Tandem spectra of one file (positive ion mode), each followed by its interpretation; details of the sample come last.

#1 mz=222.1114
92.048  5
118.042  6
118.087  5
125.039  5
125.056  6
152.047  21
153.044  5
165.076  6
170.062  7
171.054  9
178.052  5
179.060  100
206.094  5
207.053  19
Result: Best ion formula, uncertain: C12H16NO3+. Some main peaks are unassigned, so the spectrum may be mixed. Retention 278 s.

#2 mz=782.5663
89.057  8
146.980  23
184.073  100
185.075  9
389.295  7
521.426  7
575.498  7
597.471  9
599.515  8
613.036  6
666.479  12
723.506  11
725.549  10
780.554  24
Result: Likely formula C44H80NO8P ([M+H]+, ion C44H81NO8P+). Class: Glycerophospholipids. Retention 485 s.
Peak assignments: m/z 666.479 C38H69NO6P+; m/z 725.549 C42H78O7P+

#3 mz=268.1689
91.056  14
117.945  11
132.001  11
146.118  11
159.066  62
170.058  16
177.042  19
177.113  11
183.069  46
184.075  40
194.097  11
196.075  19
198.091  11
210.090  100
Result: Ranked ion formulas (unconfirmed): C18H22NO+ (60% of fragment height). Top candidate: [M+H]+ of C18H21NO. Assuming C18H22NO+: main product ions: 210.090 C14H12NO+, 198.091 C13H12NO+, 196.075 C13H10NO+, 194.097 C14H12N+. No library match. Retention 364 s.

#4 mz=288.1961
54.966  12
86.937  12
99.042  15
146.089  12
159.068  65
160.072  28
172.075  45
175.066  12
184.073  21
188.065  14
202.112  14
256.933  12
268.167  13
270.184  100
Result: Best ion formula, uncertain: C18H26NO2+. Retention 316 s.

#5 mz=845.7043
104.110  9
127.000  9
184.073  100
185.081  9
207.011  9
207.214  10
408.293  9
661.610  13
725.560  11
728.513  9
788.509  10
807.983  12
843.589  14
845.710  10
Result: A weak lead: SM 43:1;O3, C48H97N2O7P, [M+H]+. This scan alone may not settle the call. Retention 491 s.
Peak assignments: m/z 185.081 C9H13O4+; m/z 845.710 C48H98N2O7P+ (precursor)

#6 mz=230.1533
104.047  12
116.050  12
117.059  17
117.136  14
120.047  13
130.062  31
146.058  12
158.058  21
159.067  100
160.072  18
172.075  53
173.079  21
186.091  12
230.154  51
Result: Likely formula C15H19NO ([M+H]+, ion C15H20NO+). Retention 302 s.

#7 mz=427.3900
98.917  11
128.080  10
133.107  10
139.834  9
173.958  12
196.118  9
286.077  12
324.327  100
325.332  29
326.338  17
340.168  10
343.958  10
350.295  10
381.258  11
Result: Best ion formula, uncertain: C25H51N2O3+. Retention 446 s.
Structure candidates for C25H50N2O3 [M+H]+, most likely first: carboxymethyl-dimethyl-[3-(octadecanoylamino)propyl]azanium, CCCCCCCCCCCCCCCCCC(=O)NCCC[N+](C)(C)CC(=O)[O-] (0.38); CC(C)CCCCCCCCCCCCCCC(=O)NCCC[N+](C)(C)CC(=O)[O-] (0.04); none of these (0.58)
Peak assignments: m/z 324.327 C21H42NO+; m/z 326.338 C21H44NO+

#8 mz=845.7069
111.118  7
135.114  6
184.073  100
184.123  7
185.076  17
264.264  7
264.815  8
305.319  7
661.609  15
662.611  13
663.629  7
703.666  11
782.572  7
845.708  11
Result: A weak lead: PC O-40:2, C48H94NO7P, [M+NH4]+. Retention 528 s.
Peak assignments: m/z 305.319 C22H41+; m/z 845.708 C48H98N2O7P+ (precursor)

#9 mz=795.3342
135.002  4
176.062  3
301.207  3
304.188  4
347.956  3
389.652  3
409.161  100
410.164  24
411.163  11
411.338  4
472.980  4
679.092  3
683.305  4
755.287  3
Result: Best ion formula, uncertain: C44H52NaO12+. This ion alone may not settle the call. Retention 340 s.

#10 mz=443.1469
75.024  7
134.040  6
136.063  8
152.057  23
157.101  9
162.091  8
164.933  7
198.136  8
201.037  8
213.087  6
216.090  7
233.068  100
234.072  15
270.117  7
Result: Best ion formula, uncertain: C26H20N4NaO2+. This ion alone may not settle the call. Retention 162 s.
Peak assignments: m/z 157.101 C12H13+; m/z 162.091 C10H12NO+; m/z 201.037 C7H6N4NaO2+; m/z 233.068 C13H10N2NaO+

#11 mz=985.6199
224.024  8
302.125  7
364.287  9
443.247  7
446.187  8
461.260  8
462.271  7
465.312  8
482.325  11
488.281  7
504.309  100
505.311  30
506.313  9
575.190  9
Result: Best ion formula, uncertain: C46H96N2NaO14P2+. This scan alone may not settle the call. Retention 442 s.

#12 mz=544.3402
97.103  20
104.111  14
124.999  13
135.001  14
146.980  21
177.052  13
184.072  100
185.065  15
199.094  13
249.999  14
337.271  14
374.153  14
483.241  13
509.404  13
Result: Best ion formula, uncertain: C28H51NO7P+. Retention 390 s.

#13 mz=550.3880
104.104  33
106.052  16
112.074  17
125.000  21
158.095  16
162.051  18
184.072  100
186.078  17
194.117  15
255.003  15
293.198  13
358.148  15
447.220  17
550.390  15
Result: Best ion formula, uncertain: C28H57NO7P+. Retention 453 s.

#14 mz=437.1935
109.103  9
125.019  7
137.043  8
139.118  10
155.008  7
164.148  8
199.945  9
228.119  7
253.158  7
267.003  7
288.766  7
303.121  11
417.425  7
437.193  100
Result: Best ion formula, uncertain: C24H30NaO6+. This scan alone may not settle the call. Retention 363 s.

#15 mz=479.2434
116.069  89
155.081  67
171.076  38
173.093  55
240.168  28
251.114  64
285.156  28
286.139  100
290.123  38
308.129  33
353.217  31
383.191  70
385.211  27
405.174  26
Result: By mass alone: 116.069 C5H10NO2+. Formula: undetermined. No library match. Retention 179 s.

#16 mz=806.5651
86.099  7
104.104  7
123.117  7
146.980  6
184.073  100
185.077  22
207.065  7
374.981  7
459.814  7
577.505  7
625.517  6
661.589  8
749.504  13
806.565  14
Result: Probably PC 38:6, C46H80NO8P, as [M+H]+. Retention 498 s.
Peak assignments: m/z 123.117 C9H15+; m/z 207.065 C11H11O4+; m/z 749.504 C43H74O8P+; m/z 806.565 C46H81NO8P+ (precursor)

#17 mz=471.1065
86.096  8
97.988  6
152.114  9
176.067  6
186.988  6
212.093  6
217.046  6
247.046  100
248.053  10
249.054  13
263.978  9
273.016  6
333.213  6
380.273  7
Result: [2M+Na]+ of C13H8N2O2; a weak lead is phenazine-1-carboxylic acid, O=C(O)c1cccc2nc3ccccc3nc12 or something close to it. This ion alone may not settle the call. Retention 285 s.
Peak assignments: m/z 97.988 C3NO3+; m/z 249.054 C16H9O3+

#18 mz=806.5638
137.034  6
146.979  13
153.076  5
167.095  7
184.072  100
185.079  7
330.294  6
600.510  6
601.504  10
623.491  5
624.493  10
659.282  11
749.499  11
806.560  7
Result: Probably PC 38:6, C46H80NO8P, as [M+H]+. Retention 526 s.
Peak assignments: m/z 153.076 C5H13O5+; m/z 185.079 C9H13O4+; m/z 600.510 C35H71NO4P+; m/z 806.560 C46H81NO8P+ (precursor)

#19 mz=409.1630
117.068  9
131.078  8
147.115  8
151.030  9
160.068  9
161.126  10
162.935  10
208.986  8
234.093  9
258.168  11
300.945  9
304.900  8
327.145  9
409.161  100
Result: Best ion formula, uncertain: C22H26NaO6+. This scan alone may not settle the call. Retention 341 s.

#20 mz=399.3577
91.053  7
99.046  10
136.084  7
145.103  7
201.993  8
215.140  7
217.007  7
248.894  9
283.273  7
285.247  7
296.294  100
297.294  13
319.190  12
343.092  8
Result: Best ion formula, uncertain: C23H47N2O3+. Class: Carboxylic acids and derivatives. Retention 404 s.
Structure candidates for C23H46N2O3 [M+H]+, most likely first: pendecamaine, CCCCCCCCCCCCCCCC(=O)NCCC[N+](C)(C)CC(=O)[O-] (0.50); none of these (0.50)
Peak assignments: m/z 91.053 C7H7+; m/z 215.140 C10H19N2O3+; m/z 283.273 C17H35N2O+; m/z 296.294 C19H38NO+

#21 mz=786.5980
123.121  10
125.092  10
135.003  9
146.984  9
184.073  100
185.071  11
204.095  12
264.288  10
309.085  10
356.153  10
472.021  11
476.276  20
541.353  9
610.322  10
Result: Best ion formula, uncertain: C44H85NO8P+. Class: Glycerophospholipids. Retention 402 s.
Peak assignments: m/z 146.984 C4H4O4P+; m/z 309.085 C15H18O5P+; m/z 476.276 C23H43NO7P+

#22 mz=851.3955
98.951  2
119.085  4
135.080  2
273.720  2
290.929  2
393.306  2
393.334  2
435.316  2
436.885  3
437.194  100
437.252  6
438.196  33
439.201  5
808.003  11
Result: Best ion formula, uncertain: C48H60NaO12+. Retention 365 s.
Peak assignments: m/z 119.085 C9H11+

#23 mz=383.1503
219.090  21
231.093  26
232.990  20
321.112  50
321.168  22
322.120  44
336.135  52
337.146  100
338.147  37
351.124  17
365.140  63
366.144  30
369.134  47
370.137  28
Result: Losses from the precursor: H2O to 365.140, CH4O to 351.124, CH2O2 to 337.146. Formula: undetermined. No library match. Retention 277 s.

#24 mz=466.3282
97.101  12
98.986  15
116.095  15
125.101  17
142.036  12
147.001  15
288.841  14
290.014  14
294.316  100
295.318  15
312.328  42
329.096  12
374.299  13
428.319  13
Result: Best ion formula, uncertain: C23H49NO6P+. Retention 456 s.

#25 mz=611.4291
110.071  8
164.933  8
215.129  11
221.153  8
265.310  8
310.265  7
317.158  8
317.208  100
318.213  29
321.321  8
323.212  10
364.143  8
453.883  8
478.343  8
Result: Best ion formula, uncertain: C38H59O6+. Retention 430 s.
Peak assignments: m/z 215.129 C11H19O4+; m/z 221.153 C14H21O2+; m/z 317.208 C20H29O3+

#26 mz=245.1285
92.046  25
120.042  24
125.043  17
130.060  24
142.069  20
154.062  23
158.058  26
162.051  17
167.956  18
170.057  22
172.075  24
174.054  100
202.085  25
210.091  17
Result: Likely formula C14H16N2O2 ([M+H]+, ion C14H17N2O2+). Some main peaks are unassigned, so the spectrum may be mixed. Retention 193 s.

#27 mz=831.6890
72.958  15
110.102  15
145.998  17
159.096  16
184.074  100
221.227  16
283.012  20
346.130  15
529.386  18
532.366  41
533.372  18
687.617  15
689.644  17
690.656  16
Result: Best ion formula, uncertain: C47H96N2O7P+. This scan alone may not settle the call. Retention 456 s.
Peak assignments: m/z 221.227 C16H29+; m/z 690.656 C41H89NO4P+

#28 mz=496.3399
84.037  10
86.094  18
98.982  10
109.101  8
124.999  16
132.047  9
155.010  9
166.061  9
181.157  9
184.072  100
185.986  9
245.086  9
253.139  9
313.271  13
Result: Best ion formula, uncertain: C24H51NO7P+. Retention 397 s.
Peak assignments: m/z 109.101 C8H13+; m/z 124.999 C2H6O4P+; m/z 155.010 C3H8O5P+; m/z 181.157 C12H21O+; m/z 313.271 C19H37O3+

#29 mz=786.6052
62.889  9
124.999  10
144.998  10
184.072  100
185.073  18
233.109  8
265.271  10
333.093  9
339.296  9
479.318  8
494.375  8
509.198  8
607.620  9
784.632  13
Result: The ion is C44H85NO8P+. Class: Glycerophospholipids. This scan alone may not settle the call. Retention 435 s.
Peak assignments: m/z 124.999 C2H6O4P+; m/z 494.375 C29H53NO3P+

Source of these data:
Species named by the depositors: Homo sapiens
Mass spectrometer: maXis
Preparation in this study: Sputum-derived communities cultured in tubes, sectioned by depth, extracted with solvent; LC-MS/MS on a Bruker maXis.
Material: sputum culture section
Treatment: untreated
Title: 3D WinCF Tubes
Keywords: cystic fibrosis
